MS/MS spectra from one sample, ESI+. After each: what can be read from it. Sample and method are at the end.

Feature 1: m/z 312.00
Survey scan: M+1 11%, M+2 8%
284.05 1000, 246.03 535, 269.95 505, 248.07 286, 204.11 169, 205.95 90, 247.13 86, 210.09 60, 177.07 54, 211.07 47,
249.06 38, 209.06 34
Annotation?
Reads as inorganic or metal-containing ion. This scan alone may not settle the call. tR 0.0 min. Energy setting: 35.

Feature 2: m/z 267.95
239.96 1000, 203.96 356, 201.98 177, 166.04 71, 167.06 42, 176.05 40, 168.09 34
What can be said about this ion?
Reads as inorganic or metal-containing ion. This scan alone may not settle the call. tR 0.0 min. Energy setting: 35.

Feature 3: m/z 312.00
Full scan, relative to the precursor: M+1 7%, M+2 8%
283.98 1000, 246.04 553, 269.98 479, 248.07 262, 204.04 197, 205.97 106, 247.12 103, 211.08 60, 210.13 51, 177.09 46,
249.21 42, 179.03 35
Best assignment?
Reads as inorganic or metal-containing ion. This scan alone may not settle the call. tR 0.1 min. Energy setting: 35.

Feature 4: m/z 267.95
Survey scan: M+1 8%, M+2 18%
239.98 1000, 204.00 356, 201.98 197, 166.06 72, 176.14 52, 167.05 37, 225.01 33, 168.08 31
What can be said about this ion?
Reads as inorganic or metal-containing ion. This scan alone may not settle the call. tR 0.1 min. Energy setting: 35.

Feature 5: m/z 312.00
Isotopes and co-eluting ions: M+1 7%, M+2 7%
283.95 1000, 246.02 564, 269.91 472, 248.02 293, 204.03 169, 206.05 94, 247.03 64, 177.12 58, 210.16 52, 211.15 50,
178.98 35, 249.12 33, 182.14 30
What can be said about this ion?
Reads as inorganic or metal-containing ion. This scan alone may not settle the call. tR 0.1 min. Energy setting: 35.

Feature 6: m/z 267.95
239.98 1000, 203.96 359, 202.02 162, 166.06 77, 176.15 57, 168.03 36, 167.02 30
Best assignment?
Reads as inorganic or metal-containing ion. This scan alone may not settle the call. tR 0.1 min. Energy setting: 35.

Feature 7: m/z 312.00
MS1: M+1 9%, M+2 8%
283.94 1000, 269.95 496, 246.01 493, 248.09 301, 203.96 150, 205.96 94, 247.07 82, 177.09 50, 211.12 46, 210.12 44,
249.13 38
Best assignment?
Reads as inorganic or metal-containing ion. This scan alone may not settle the call. tR 0.1 min. Energy setting: 35.

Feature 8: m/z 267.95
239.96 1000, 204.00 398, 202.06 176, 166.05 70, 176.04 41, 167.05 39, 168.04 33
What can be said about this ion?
Reads as inorganic or metal-containing ion. This scan alone may not settle the call. tR 0.1 min. Energy setting: 35.

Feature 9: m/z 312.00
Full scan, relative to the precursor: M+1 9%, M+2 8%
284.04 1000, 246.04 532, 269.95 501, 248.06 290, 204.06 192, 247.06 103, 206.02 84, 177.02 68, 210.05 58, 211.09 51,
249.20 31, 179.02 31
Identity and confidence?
Reads as inorganic or metal-containing ion. This scan alone may not settle the call. tR 0.1 min. Energy setting: 35.

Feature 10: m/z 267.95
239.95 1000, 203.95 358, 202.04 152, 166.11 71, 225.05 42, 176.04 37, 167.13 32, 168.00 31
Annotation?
Reads as inorganic or metal-containing ion. This scan alone may not settle the call. tR 0.1 min. Energy setting: 35.

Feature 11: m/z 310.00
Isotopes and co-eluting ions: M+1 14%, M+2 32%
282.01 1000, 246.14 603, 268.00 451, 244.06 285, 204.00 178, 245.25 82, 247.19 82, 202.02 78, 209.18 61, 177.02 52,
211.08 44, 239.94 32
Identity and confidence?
Reads as inorganic or metal-containing ion. This scan alone may not settle the call. tR 0.1 min. Energy setting: 35.

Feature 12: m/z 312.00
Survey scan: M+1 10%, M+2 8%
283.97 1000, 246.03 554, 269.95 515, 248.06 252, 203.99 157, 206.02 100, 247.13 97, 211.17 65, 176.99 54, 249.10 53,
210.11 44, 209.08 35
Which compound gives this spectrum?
Reads as inorganic or metal-containing ion. This scan alone may not settle the call. tR 0.2 min. Energy setting: 35.

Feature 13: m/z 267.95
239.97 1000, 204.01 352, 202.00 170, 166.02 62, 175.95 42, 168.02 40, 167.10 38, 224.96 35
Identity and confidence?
Reads as inorganic or metal-containing ion. This scan alone may not settle the call. tR 0.2 min. Energy setting: 35.

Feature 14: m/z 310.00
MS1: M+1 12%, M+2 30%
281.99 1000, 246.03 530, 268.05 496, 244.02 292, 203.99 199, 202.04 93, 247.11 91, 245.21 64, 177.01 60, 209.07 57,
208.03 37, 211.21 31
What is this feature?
Reads as inorganic or metal-containing ion. This scan alone may not settle the call. tR 0.2 min. Energy setting: 35.

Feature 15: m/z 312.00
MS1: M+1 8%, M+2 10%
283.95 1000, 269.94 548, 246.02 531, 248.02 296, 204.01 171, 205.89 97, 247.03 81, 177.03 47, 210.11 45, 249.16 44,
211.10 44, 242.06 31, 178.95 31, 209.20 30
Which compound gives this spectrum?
Reads as inorganic or metal-containing ion. This scan alone may not settle the call. tR 0.2 min. Energy setting: 35.

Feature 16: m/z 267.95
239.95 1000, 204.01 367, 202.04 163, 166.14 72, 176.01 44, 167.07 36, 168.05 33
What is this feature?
Reads as inorganic or metal-containing ion. This scan alone may not settle the call. tR 0.2 min. Energy setting: 35.

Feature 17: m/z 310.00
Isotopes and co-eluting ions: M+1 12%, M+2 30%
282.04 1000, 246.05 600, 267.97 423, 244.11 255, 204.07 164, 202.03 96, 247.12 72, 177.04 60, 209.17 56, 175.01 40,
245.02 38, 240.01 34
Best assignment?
Reads as inorganic or metal-containing ion. This scan alone may not settle the call. tR 0.2 min. Energy setting: 35.

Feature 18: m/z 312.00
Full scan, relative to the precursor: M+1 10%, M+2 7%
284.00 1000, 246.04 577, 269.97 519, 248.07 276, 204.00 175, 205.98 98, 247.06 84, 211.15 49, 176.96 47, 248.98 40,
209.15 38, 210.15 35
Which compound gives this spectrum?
Reads as inorganic or metal-containing ion. This scan alone may not settle the call. tR 0.2 min. Energy setting: 35.

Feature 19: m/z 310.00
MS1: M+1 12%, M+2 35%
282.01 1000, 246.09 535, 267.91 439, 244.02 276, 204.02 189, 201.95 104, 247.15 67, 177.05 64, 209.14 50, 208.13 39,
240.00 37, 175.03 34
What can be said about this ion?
Reads as inorganic or metal-containing ion. This scan alone may not settle the call. tR 0.2 min. Energy setting: 35.

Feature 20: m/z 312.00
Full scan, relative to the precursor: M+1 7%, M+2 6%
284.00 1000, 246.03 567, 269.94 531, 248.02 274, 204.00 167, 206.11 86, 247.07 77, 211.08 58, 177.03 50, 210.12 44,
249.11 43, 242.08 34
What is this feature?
Reads as inorganic or metal-containing ion. This scan alone may not settle the call. tR 0.2 min. Energy setting: 35.

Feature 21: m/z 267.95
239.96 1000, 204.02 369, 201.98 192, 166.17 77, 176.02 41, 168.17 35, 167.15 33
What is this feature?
Reads as inorganic or metal-containing ion. tR 0.2 min. Energy setting: 35.

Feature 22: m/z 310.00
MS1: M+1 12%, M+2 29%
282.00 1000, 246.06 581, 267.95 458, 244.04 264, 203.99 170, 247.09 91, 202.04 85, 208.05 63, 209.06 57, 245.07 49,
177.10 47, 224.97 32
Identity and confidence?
Reads as inorganic or metal-containing ion. This scan alone may not settle the call. tR 0.3 min. Energy setting: 35.

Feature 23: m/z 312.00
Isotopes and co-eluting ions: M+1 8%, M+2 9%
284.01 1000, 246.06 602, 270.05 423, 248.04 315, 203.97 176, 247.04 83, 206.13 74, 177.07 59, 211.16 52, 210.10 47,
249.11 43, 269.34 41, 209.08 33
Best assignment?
Reads as inorganic or metal-containing ion. This scan alone may not settle the call. tR 0.3 min. Energy setting: 35.

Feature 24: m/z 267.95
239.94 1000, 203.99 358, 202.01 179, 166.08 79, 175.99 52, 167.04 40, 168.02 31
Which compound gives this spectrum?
Reads as inorganic or metal-containing ion. tR 0.3 min. Energy setting: 35.

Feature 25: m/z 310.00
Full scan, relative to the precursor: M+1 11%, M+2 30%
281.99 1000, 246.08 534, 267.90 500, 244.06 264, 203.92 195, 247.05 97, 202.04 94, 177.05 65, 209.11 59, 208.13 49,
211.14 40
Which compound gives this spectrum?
Reads as inorganic or metal-containing ion. This scan alone may not settle the call. tR 0.3 min. Energy setting: 35.

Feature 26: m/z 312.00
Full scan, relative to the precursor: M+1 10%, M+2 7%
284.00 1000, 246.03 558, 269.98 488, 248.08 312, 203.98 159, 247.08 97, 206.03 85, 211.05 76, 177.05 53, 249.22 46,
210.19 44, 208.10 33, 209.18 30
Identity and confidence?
Reads as inorganic or metal-containing ion. This scan alone may not settle the call. tR 0.3 min. Energy setting: 35.

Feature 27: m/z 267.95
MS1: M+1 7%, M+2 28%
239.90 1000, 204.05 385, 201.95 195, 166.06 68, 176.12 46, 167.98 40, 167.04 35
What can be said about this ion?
Reads as inorganic or metal-containing ion. tR 0.3 min. Energy setting: 35.

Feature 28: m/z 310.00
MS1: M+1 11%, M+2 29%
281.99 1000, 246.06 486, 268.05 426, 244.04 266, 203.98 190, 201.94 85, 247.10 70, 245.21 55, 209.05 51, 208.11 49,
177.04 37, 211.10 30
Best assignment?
Reads as inorganic or metal-containing ion. This scan alone may not settle the call. tR 0.3 min. Energy setting: 35.

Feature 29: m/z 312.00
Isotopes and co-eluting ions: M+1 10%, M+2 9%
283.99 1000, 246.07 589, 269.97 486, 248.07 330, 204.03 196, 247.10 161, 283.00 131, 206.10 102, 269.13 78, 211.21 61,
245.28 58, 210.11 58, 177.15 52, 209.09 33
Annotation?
Reads as inorganic or metal-containing ion. This scan alone may not settle the call. tR 0.3 min. Energy setting: 35.

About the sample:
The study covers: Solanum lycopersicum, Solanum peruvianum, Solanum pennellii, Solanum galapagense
MS platform: LTQ-FT (Thermo Fisher Scientific)
Run details: tissue: fruit; cultivar: Micro-Tom; organism: Solanum lycopersicum
Data set: Comparison of fruit metabolites among tomato varieties 2
Accession: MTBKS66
